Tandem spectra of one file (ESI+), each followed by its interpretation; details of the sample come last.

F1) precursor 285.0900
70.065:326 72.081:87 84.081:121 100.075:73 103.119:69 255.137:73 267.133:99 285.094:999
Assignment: No annotation. RT 0.5 min.

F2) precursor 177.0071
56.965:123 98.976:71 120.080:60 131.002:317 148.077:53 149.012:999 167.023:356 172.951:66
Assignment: Reads as calcium adduct ion (CaC4H9O5+). Confidence 0.97. RT 1.0 min.

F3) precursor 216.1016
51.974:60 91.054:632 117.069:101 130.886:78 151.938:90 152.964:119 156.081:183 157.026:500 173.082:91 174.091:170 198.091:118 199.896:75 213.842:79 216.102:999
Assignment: Ion formula probably C13H14NO2+. This spectrum alone may not be enough to confirm it. Confidence 0.84. RT 3.5 min.
Fragment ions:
216.102: precursor
198.091: C13H12NO+ loss of H2O
174.091: C11H12NO+ loss of C2H2O
173.082: C11H11NO+•
156.081: C11H10N+ loss of C2H4O2
117.069: C9H9+ loss of C4H5NO2
91.054: C7H7+ loss of C6H7NO2

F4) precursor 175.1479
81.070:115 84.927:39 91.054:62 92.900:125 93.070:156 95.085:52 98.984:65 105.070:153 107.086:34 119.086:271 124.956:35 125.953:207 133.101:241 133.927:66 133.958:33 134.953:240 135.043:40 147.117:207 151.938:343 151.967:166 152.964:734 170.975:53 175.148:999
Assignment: Ion formula probably C13H19+. RT 5.4 min.

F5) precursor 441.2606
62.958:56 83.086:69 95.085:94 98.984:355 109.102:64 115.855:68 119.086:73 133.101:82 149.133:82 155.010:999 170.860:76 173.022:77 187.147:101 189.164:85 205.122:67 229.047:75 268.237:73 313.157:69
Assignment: Ion formula probably C20H42O8P+. Confidence 0.57. RT 6.0 min.
Fragment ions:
229.047: C6H14O7P+
205.122: C13H17O2+
189.164: C14H21+
187.147: C14H19+
173.022: C3H10O6P+
155.010: C3H8O5P+
149.133: C11H17+
133.101: C10H13+
119.086: C9H11+
109.102: C8H13+
98.984: H4O4P+
95.085: C7H11+
83.086: C6H11+

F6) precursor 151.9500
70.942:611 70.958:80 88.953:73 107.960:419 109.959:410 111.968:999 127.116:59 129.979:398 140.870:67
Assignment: Reads as inorganic or metal-containing ion. Confidence 0.80. RT 7.5 min.

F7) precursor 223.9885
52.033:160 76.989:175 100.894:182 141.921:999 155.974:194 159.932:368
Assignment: Reads as inorganic or metal-containing ion. Confidence 0.65. RT 7.5 min.

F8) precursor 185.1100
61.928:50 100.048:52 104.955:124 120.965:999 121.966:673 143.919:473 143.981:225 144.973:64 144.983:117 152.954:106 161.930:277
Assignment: Reads as inorganic or metal-containing ion. Confidence 0.80. RT 7.9 min.

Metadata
Source: Rattus norvegicus
MS platform: Q Exactive
Material: cecum
Method: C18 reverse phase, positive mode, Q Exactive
Extract: 50% MeOH
Setting: site MI
Title: CMI - SEED - Cecum Metabolomics
